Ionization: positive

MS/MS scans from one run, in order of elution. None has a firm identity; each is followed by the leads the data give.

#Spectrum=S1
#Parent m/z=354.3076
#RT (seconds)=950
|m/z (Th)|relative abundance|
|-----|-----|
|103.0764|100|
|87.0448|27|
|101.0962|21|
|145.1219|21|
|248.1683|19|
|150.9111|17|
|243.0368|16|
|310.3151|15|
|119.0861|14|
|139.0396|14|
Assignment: Precursor loses CO2 to 310.3151. Fragments with one fitting formula: 87.0448 C4H7O2+. No confident formula. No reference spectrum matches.

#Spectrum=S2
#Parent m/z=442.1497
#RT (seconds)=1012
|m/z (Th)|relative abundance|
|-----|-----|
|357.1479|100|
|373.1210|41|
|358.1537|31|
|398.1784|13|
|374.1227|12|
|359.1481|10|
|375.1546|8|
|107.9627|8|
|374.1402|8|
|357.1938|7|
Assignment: No confident formula. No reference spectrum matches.

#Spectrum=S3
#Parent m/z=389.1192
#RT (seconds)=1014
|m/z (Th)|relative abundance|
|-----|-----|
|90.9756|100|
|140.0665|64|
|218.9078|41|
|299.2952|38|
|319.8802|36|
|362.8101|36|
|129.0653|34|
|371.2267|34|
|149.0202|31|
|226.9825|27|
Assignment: No confident formula. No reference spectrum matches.

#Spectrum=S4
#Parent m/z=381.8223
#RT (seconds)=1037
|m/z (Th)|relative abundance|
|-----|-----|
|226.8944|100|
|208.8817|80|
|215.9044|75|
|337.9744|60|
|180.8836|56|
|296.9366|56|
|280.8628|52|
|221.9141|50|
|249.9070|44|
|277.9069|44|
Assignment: No confident formula. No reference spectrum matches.

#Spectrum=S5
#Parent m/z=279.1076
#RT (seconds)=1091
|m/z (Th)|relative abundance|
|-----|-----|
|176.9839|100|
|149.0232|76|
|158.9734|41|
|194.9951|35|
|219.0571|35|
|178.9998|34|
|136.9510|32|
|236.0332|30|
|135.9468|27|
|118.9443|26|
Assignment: Likely metal adduct ion. Estimated probability 0.54.
